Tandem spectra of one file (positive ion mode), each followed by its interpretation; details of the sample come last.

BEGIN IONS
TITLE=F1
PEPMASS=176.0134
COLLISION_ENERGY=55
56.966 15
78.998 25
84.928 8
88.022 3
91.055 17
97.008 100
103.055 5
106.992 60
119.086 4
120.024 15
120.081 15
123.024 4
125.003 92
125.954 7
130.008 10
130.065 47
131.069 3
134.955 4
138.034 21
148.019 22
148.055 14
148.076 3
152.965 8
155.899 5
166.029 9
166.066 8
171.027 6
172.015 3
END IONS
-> Ion formula probably C12H2NO+. Possibly formed in the source. Some main peaks are unassigned, so the spectrum may be mixed. It comes off at 5.4 min.

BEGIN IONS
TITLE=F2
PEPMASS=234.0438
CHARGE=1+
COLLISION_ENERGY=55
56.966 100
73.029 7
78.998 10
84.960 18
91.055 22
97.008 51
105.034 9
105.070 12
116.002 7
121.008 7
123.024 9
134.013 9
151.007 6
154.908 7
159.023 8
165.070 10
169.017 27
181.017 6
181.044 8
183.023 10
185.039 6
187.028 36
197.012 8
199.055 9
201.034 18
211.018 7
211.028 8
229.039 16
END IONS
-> Probably not a sample metabolite as such: calcium adduct ion, CaC10H12NO3+. It comes off at 5.3 min.

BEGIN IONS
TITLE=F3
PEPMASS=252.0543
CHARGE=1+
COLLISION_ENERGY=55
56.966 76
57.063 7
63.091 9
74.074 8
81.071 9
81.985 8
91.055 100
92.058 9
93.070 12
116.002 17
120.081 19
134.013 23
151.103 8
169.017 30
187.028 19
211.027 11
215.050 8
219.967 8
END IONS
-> Small ions: 120.081 C8H10N+, 93.070 C7H9+, 91.055 C7H7+. Commonly read as 120.081 (phenylalanine immonium), 91.055 (benzyl or tropylium), though other structures fit. No formula scored well. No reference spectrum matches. It comes off at 5.4 min.

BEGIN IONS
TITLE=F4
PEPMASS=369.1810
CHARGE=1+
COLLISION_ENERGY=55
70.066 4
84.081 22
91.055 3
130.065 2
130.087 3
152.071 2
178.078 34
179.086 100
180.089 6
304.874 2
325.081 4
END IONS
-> C21H25N2O4+; most likely C21H24N2O4 as [M+H]+. No structure assigned. It comes off at 5.3 min.
Candidates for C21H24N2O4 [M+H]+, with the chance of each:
- NC(CCCCNC(=O)OCC1c2ccccc2-c2ccccc21)C(=O)O (30%)
- Fmoc-Lys-OH, NCCCCC(NC(=O)OCC1c2ccccc2-c2ccccc21)C(=O)O (27%)
- other (43%)
Peaks:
- 70.066: C4H8N+
- 84.081: C5H10N+
- 178.078: C14H10+•
- 179.086: C14H11+

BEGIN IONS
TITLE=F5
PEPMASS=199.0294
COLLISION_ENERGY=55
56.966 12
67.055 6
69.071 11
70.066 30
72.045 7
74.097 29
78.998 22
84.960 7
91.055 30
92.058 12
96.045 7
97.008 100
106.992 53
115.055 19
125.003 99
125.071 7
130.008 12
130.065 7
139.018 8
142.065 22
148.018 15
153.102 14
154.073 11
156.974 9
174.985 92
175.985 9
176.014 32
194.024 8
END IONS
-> Small ions: 96.045 C5H6NO+, 91.055 C7H7+, 72.045 C3H6NO+, 67.055 C5H7+. Commonly read as 91.055 (benzyl or tropylium), though other structures fit. No formula scored well. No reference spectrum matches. It comes off at 5.4 min.

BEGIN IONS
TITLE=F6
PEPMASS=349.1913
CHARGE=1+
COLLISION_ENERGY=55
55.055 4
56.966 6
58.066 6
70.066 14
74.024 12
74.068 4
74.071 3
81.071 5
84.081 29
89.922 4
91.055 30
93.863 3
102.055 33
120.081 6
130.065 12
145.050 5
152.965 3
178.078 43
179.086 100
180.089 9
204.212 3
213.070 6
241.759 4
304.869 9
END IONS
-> Tentative formulas, best first: C22H25N2O2+ (score 0.91, explains 67%). Top candidate: [M+H]+ of C22H24N2O2. Assuming C22H25N2O2+: main product ions: 179.086 C14H11+, 130.065 C9H8N+, 120.081 C8H10N+, 102.055 C4H8NO2+, 91.055 C7H7+, 84.081 C5H10N+, 81.071 C6H9+, 74.024 C2H4NO2+, 70.066 C4H8N+, 58.066 C3H8N+, 55.055 C4H7+. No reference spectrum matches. The spectrum may be mixed. It comes off at 5.3 min.

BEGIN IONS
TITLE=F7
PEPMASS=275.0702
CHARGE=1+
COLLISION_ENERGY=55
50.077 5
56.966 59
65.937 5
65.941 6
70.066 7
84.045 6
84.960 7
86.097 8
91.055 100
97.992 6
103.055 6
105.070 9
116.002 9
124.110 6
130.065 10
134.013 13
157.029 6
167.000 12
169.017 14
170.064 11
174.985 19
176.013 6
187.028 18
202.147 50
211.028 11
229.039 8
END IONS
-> Small ions: 130.065 C9H8N+, 105.070 C8H9+, 103.055 C8H7+, 91.055 C7H7+, 84.045 C4H6NO+, 70.066 C4H8N+. Commonly read as 91.055 (benzyl or tropylium), though other structures fit. No formula scored well. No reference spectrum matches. It comes off at 5.3 min.

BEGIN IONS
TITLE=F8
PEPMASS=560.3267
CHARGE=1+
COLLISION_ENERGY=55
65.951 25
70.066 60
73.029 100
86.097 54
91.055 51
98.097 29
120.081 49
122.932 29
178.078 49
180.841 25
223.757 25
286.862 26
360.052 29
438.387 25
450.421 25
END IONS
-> Small ions: 120.081 C8H10N+, 98.097 C6H12N+, 91.055 C7H7+, 86.097 C5H12N+, 73.029 C3H5O2+, 70.066 C4H8N+. Commonly read as 120.081 (phenylalanine immonium), 91.055 (benzyl or tropylium), 86.097 (leucine or isoleucine immonium), though other structures fit. No formula scored well. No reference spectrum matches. It comes off at 5.3 min.

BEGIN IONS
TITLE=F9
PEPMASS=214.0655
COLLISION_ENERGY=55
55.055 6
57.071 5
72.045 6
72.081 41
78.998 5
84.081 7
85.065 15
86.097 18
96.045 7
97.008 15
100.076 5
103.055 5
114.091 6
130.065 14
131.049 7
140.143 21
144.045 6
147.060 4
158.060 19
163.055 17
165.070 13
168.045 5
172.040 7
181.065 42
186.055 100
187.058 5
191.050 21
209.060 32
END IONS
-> Small ions: 114.091 C6H12NO+, 96.045 C5H6NO+, 85.065 C5H9O+, 84.081 C5H10N+, 72.081 C4H10N+, 72.045 C3H6NO+. No formula scored well. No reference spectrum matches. The spectrum may be mixed. It comes off at 5.3 min.

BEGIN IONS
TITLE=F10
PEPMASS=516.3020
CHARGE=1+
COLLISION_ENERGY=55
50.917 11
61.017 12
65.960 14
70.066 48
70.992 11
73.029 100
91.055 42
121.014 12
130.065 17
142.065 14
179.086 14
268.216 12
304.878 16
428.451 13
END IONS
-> Small ions: 130.065 C9H8N+, 91.055 C7H7+, 73.029 C3H5O2+. Commonly read as 130.065 (indole methylene), 91.055 (benzyl or tropylium), though other structures fit. No formula scored well. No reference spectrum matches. It comes off at 5.3 min.

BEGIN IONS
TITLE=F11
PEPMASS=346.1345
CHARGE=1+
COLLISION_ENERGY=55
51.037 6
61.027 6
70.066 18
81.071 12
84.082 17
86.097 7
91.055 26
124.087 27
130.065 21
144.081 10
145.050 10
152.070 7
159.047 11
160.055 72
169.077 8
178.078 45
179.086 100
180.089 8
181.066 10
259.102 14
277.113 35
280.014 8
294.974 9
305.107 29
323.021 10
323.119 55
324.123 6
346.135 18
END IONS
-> Small ions: 169.077 C11H9N2+, 144.081 C10H10N+, 130.065 C9H8N+, 124.087 C6H10N3+, 91.055 C7H7+, 86.097 C5H12N+, 84.082 C5H10N+. Commonly read as 130.065 (indole methylene), 91.055 (benzyl or tropylium), 84.082 (lysine or pipecolate immonium), though other structures fit. No formula scored well. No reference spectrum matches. It comes off at 5.3 min.

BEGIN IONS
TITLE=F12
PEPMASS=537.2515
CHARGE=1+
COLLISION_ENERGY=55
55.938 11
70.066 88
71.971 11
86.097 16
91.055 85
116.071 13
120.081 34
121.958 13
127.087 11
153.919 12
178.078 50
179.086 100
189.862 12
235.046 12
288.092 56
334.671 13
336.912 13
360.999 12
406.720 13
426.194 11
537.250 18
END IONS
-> Small ions: 127.087 C6H11N2O+, 120.081 C8H10N+, 116.071 C5H10NO2+, 91.055 C7H7+, 86.097 C5H12N+, 70.066 C4H8N+. Commonly read as 120.081 (phenylalanine immonium), 91.055 (benzyl or tropylium), 86.097 (leucine or isoleucine immonium), though other structures fit. No formula scored well. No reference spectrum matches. It comes off at 5.4 min.

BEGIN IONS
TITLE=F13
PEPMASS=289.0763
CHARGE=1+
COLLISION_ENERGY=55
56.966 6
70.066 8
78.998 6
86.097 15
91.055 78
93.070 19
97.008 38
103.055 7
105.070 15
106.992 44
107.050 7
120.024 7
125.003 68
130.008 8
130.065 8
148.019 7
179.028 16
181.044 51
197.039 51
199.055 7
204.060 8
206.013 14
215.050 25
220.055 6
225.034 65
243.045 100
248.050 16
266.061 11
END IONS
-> Small ions: 130.065 C9H8N+, 107.050 C7H7O+, 105.070 C8H9+, 103.055 C8H7+, 93.070 C7H9+, 91.055 C7H7+, 86.097 C5H12N+, 70.066 C4H8N+. Commonly read as 91.055 (benzyl or tropylium), though other structures fit. No formula scored well. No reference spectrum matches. It comes off at 5.4 min.

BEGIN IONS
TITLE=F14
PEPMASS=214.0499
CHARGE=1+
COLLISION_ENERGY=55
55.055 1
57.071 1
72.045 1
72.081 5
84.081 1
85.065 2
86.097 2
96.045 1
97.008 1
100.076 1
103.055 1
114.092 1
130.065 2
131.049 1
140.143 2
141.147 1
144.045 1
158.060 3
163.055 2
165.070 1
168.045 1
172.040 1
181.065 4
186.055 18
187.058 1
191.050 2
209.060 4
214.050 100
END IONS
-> [M+H]+ of C12H7NO3; best candidate, uncertain: Resorufin, O=c1ccc2nc3ccc(O)cc3oc-2c1. It comes off at 5.4 min.
Candidates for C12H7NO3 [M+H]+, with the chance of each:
- Resorufin, O=c1ccc2nc3ccc(O)cc3oc-2c1 (60%)
- 9-hydroxyphenoxazin-3-one, O=c1ccc2nc3c(O)cccc3oc-2c1 (4%)
- O=c1cc2oc3ccccc3nc-2cc1O (in silico) (4%)
- other (32%)
Peaks:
- 130.065: C9H8N+
- 131.049: C9H7O+
- 144.045: C9H6NO+
- 158.060: C10H8NO+
- 168.045: C11H6NO+
- 172.040: C10H6NO2+
- 186.055: C11H8NO2+
- 214.050: precursor

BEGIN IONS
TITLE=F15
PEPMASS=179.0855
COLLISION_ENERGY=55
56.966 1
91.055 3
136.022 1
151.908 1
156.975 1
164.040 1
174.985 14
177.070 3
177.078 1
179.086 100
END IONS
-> The ion is C14H11+. A better scan would help confirm this. It comes off at 5.4 min.

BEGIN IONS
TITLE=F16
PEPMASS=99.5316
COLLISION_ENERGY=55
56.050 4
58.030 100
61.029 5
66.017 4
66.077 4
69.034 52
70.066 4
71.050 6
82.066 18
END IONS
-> No formula scored well. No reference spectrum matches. The spectrum may be mixed. It comes off at 5.4 min.

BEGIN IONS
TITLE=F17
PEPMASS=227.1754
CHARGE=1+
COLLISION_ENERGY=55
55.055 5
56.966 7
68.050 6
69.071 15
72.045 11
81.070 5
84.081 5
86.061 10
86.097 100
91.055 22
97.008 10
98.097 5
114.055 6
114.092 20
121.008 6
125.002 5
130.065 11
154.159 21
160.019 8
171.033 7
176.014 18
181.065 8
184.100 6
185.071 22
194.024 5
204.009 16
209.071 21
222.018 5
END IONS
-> Ion formula probably C12H23N2O2+. The spectrum may be mixed. It comes off at 5.4 min.
Candidates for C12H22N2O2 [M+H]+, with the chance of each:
- Cyclo-(Leu-Ile), CCC(C)C1N=C(O)C(CC(C)C)N=C1O (10%)
- other (90%)
Peaks:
- 55.055: C4H7+
- 68.050: C4H6N+
- 69.071: C5H9+
- 72.045: C3H6NO+
- 81.070: C6H9+
- 84.081: C5H10N+
- 86.061: C4H8NO+
- 86.097: C5H12N+
- 91.055: C7H7+
- 98.097: C6H12N+
- 114.055: C5H8NO2+
- 114.092: C6H12NO+
- 154.159: C10H20N+

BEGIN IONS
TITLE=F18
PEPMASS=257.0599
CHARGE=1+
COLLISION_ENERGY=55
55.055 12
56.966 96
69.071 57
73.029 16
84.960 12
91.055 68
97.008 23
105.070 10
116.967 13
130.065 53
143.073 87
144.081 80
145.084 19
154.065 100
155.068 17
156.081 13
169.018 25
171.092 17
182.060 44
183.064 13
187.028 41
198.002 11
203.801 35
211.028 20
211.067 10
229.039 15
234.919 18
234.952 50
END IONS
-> Small ions: 130.065 C9H8N+, 105.070 C8H9+, 91.055 C7H7+, 69.071 C5H9+. Commonly read as 130.065 (indole methylene), 91.055 (benzyl or tropylium), though other structures fit. No formula scored well. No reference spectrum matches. It comes off at 5.3 min.

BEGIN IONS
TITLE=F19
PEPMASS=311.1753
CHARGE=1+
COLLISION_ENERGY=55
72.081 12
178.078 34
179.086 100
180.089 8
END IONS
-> Tentatively NCCCCNC(=O)OCC1c2ccccc2-c2ccccc21 or a related isomer (C19H22N2O2, [M+H]+). Class: Fluorenes. It comes off at 5.4 min.
Candidates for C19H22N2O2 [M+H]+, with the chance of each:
- NCCCCNC(=O)OCC1c2ccccc2-c2ccccc21 (46%)
- other (54%)
Peaks:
- 72.081: C4H10N+
- 178.078: C14H10+•
- 179.086: C14H11+

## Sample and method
Source: Bacteroides thetaiotaomicron
Acquired on: Thermo Q-Exactive HF
Study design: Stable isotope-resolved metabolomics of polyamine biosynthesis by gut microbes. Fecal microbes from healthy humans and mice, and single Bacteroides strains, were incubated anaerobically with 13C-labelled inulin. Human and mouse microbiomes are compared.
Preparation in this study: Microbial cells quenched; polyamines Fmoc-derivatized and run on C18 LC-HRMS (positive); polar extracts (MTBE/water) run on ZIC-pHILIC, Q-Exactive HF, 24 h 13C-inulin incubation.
Time: 24 h
Strain: ATCC 29148
Treatment: 13C-labelled inulin tracer
Method: Fmoc-derivatization-LC-HRMS
Material: microbial cells
Title: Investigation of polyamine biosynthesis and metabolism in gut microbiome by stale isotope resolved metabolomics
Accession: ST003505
